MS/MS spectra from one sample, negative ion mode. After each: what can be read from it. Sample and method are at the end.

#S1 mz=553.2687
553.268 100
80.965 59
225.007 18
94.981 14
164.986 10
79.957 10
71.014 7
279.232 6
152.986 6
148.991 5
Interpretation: Likely formula C25H46O11S ([M-H]-, ion C25H45O11S-). Likely class: Glycerolipids. Estimated probability 0.99. Collision energy 27.5.
Peak assignments: 71.014 = C3H3O2- | 80.965 = HO3S- | 94.981 = CH3O3S- | 148.991 = C4H5O4S- | 152.986 = C3H5O5S- | 164.986 = C4H5O5S- | 225.007 = C6H9O7S- | 553.268 = C25H45O11S- precursor

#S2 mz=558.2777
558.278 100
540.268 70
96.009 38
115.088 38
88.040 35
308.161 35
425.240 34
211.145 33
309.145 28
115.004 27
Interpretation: Losses from the precursor: H2O to 540.268. Small ions: 115.088 C5H11N2O-, 115.004 C4H3O4-, 96.009 C4H2NO2-, 88.040 C3H6NO2-. No formula scored well. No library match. Collision energy 27.5.

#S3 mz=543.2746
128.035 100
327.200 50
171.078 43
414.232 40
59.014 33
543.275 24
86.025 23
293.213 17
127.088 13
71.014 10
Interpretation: Losses from the precursor: C5H7NO3 to 414.232. Tentative formulas, best first: C26H43N2O8S- (score 0.81, explains 100%). If right, neutral C26H44N2O8S, [M-H]-. Under C26H43N2O8S-: fragments: 414.232 C21H36NO5S-, 327.200 C18H31O3S-, 293.213 C18H29O3-, 171.078 C7H11N2O3-, 128.035 C5H6NO3-, 127.088 C6H11N2O-, 86.025 C3H4NO2-, 71.014 C3H3O2-, 59.014 C2H3O2-. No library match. Collision energy 27.5.

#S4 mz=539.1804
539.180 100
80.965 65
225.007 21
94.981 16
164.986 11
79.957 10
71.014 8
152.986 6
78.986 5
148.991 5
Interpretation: Small ions: 71.014 C3H3O2-. Tentative formulas, best first: C22H35O13S- (score 0.23, explains 92%). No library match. Collision energy 27.5.

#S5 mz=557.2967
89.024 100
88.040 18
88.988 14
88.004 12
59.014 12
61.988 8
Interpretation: Ion formula probably C28H45O11-. Estimated probability 0.74. Collision energy 27.5.
Peak assignments: 59.014 = C2H3O2- | 88.988 = C2HO4- | 89.024 = C3H5O3-

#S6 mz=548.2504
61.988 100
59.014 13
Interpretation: Ion formula probably C28H38NO10-. Estimated probability 0.54. Collision energy 27.5.
Peak assignments: 59.014 = C2H3O2-

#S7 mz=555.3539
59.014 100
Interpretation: Ion formula probably C30H51O9-. Estimated probability 0.85. Collision energy 27.5.
Peak assignments: 59.014 = C2H3O2-

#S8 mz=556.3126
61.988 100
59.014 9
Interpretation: Small ions: 59.014 C2H3O2-. Tentative formulas, best first: C28H46NO10- (score 0.82, explains 72%). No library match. Collision energy 27.5.

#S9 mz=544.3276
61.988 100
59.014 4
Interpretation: Ion formula probably C31H46NO7-. Estimated probability 0.85. Collision energy 27.5.
Peak assignments: 59.014 = C2H3O2-

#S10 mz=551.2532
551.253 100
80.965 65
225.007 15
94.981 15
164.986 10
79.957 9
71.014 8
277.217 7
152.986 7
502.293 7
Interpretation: Small ions: 71.014 C3H3O2-. No formula scored well. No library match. Collision energy 27.5.

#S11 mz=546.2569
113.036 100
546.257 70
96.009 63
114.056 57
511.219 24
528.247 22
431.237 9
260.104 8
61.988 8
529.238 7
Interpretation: Likely formula C26H37N5O8 ([M-H]-, ion C26H36N5O8-). Estimated probability 0.84. Collision energy 27.5.
Candidates for C26H37N5O8 [M-H]-, with the chance of each: CC(NC(=O)C(Cc1ccccc1)NC(=O)C(N)CC(=O)O)C(=O)NC(C(=O)N1CCCC1C(=O)O)C(C)C (in silico) (0.11) | CCC(C)C(NC(=O)C(Cc1ccccc1)NC(=O)C(N)CC(=O)O)C(=O)NCC(=O)N1CCCC1C(=O)O (in silico) (0.06) | none of these (0.83)
Peak assignments: 96.009 = C4H2NO2- | 113.036 = C4H5N2O2- | 114.056 = C5H8NO2- | 260.104 = C13H14N3O3- | 528.247 = C26H34N5O7- (loss of H2O) | 546.257 = C26H36N5O8- precursor

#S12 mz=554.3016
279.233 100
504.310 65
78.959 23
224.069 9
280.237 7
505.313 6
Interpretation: Ion formula probably C26H50ClNO7P-. Collision energy 27.5.

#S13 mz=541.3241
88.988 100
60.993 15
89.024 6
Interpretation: Small ions: 89.024 C3H5O3-. Tentative formulas, best first: C28H50N2O4PS- (score 0.41, explains 95%). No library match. Collision energy 27.5.

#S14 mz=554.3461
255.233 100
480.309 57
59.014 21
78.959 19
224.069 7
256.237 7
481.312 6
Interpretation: Likely the lipid LPC 16:0 (C24H50NO7P, [M+CH3COO]-). Estimated probability 0.76. Collision energy 27.5.
Peak assignments: 59.014 = C2H3O2- | 78.959 = O3P- | 224.069 = C7H15NO5P- | 255.233 = C16H31O2- | 480.309 = C23H47NO7P- (loss of C3H6O2)

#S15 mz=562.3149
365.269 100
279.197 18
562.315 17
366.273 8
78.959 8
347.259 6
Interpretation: Likely formula C27H50NO9P ([M-H]-, ion C27H49NO9P-). Collision energy 27.5.

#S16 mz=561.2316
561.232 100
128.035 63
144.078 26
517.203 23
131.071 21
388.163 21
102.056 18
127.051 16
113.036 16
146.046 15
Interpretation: Small ions: 144.078 C5H10N3O2-, 131.071 C6H11O3-, 128.035 C5H6NO3-, 127.051 C5H7N2O2-, 113.036 C4H5N2O2-, 102.056 C4H8NO2-. No formula scored well. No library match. Collision energy 27.5.

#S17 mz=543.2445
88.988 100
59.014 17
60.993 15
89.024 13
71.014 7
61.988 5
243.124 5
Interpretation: Ion formula probably C26H39O12-. Estimated probability 0.78. Collision energy 27.5.
Peak assignments: 59.014 = C2H3O2- | 60.993 = CHO3- | 71.014 = C3H3O2- | 88.988 = C2HO4- | 89.024 = C3H5O3- | 243.124 = C12H19O5-

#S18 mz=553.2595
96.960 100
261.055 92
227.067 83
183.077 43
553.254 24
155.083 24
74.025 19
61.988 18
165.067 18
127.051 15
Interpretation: Small ions: 155.083 C7H11N2O2-, 127.051 C5H7N2O2-, 74.025 C2H4NO2-. Often a marker: 74.025 (glycinate); isomers are possible. Tentative formulas, best first: C27H41N2O8S- (score 0.30, explains 89%). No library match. Collision energy 27.5.

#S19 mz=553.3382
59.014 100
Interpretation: Ion formula probably C30H49O9-. Estimated probability 0.82. Collision energy 27.5.
Peak assignments: 59.014 = C2H3O2-

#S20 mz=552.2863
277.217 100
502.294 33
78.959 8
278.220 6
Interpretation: Ion formula probably C26H48ClNO7P-. Collision energy 27.5.

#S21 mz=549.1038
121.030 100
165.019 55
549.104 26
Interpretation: [M-H]- of C28H22O12; a weak lead is O=C(O)c1ccc(C(=O)OCCOC(=O)c2ccc(C(=O)OCCOC(=O)c3ccc(C(=O)O)cc3)cc2)cc1 or something close to it. Estimated probability 0.50. Collision energy 27.5.
Candidates for C28H22O12 [M-H]-, with the chance of each: O=C(O)c1ccc(C(=O)OCCOC(=O)c2ccc(C(=O)OCCOC(=O)c3ccc(C(=O)O)cc3)cc2)cc1 (0.38) | none of these (0.62)
Peak assignments: 121.030 = C7H5O2- | 165.019 = C8H5O4- | 549.104 = C28H21O12- precursor

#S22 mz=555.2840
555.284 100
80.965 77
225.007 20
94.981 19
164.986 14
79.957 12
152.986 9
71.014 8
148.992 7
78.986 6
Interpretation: A weak lead: SQMG 16:0, C25H48O11S, [M-H]-. Estimated probability 0.62. Collision energy 27.5.
Peak assignments: 71.014 = C3H3O2- | 78.986 = CH3O2S- | 80.965 = HO3S- | 94.981 = CH3O3S- | 148.992 = C4H5O4S- | 152.986 = C3H5O5S- | 164.986 = C4H5O5S- | 225.007 = C6H9O7S- | 555.284 = C25H47O11S- precursor

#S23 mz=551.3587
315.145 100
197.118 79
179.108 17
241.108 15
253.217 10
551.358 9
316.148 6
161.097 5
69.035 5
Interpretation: Ion formula probably C31H51O8-. Collision energy 27.5.
Peak assignments: 69.035 = C4H5O- | 161.097 = C11H13O- | 179.108 = C11H15O2- | 197.118 = C11H17O3- | 241.108 = C12H17O5- | 253.217 = C16H29O2- | 315.145 = C15H23O7- | 551.358 = C31H51O8- precursor

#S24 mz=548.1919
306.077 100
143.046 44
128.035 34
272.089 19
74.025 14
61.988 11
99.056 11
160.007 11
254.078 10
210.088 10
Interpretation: Small ions: 143.046 C5H7N2O3-, 128.035 C5H6NO3-, 99.056 C4H7N2O-, 74.025 C2H4NO2-. No formula scored well. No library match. Collision energy 27.5.

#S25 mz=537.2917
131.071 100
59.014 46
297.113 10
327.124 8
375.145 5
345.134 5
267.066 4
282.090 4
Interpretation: Small ions: 131.071 C6H11O3-, 59.014 C2H3O2-. No formula scored well. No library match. Collision energy 27.5.

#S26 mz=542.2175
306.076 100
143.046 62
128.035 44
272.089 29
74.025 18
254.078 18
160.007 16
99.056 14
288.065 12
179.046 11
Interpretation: Ion formula probably C24H36N3O9S-. Likely class: Carboxylic acids and derivatives. Estimated probability 0.72. Collision energy 27.5.
Peak assignments: 74.025 = C2H4NO2- | 99.056 = C4H7N2O- | 128.035 = C5H6NO3- | 143.046 = C5H7N2O3- | 160.007 = C5H6NO3S- | 179.046 = C8H7N2O3- | 254.078 = C16H14OS-• | 288.065 = C15H12O6-• | 306.076 = C10H16N3O6S-

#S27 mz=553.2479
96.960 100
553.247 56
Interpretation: Ion formula probably C28H41O9S-. Estimated probability 0.54. Collision energy 27.5.
Peak assignments: 96.960 = HO4S- | 553.247 = C28H41O9S- precursor

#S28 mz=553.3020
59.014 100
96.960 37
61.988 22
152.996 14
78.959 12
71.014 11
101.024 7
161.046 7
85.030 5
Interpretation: Ion formula probably C29H45O10-. Estimated probability 0.79. Collision energy 27.5.
Peak assignments: 59.014 = C2H3O2- | 71.014 = C3H3O2- | 85.030 = C4H5O2- | 101.024 = C4H5O3- | 161.046 = C6H9O5-

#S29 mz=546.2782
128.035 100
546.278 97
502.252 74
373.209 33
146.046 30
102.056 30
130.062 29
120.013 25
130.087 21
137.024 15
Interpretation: Small ions: 137.024 C7H5O3-, 130.087 C6H12NO2-, 128.035 C5H6NO3-, 102.056 C4H8NO2-. No formula scored well. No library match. Collision energy 27.5.

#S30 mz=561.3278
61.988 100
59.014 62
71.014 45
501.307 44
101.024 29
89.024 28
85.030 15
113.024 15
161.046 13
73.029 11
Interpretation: Composition C28H49O11-; not identified further. Estimated probability 0.97. Collision energy 27.5.
Peak assignments: 59.014 = C2H3O2- | 71.014 = C3H3O2- | 73.029 = C3H5O2- | 85.030 = C4H5O2- | 89.024 = C3H5O3- | 101.024 = C4H5O3- | 113.024 = C5H5O3- | 161.046 = C6H9O5- | 501.307 = C26H45O9- (loss of C2H4O2)

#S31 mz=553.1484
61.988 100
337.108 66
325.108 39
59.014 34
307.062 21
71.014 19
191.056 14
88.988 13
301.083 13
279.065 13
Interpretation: Ion formula probably C26H30ClO11-. Estimated probability 0.83. Collision energy 27.5.
Peak assignments: 59.014 = C2H3O2- | 71.014 = C3H3O2- | 88.988 = C2HO4- | 191.056 = C7H11O6- | 279.065 = C11H16ClO6- | 325.108 = C13H22ClO7- | 337.108 = C20H17O5-

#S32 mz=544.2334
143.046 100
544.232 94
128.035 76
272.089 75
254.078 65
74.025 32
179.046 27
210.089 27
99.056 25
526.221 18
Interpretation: Tentative formulas, best first: C25H31FN7O6- (score 0.68, explains 96%); C24H38N3O9S- (score 0.30, explains 93%). If right, neutral C25H32FN7O6, [M-H]-. Under C25H31FN7O6-: fragment formulas: 254.078 C10H12N3O5-, 210.089 C9H12N3O3-, 179.046 C8H7N2O3-, 143.046 C5H7N2O3-, 128.035 C5H6NO3-, 99.056 C4H7N2O-, 74.025 C2H4NO2-. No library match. Collision energy 27.5.

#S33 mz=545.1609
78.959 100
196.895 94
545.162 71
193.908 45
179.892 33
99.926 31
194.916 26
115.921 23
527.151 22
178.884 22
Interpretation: Losses from the precursor: H2O to 527.151. No formula scored well. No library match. Collision energy 27.5.

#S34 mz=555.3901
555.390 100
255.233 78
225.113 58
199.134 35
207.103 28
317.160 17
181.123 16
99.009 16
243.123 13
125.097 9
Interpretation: Ion formula probably C31H55O8-. Collision energy 27.5.
Peak assignments: 99.009 = C4H3O3- | 125.097 = C8H13O- | 181.123 = C11H17O2- | 199.134 = C11H19O3- | 207.103 = C12H15O3- | 225.113 = C12H17O4- | 255.233 = C16H31O2- | 555.390 = C31H55O8- precursor

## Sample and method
Source given for the study: Lycium chinense
Mass spectrometer: Q Exactive
Study: Reference metabolome of Lycium chinense, several tissues, redundant spectra removed
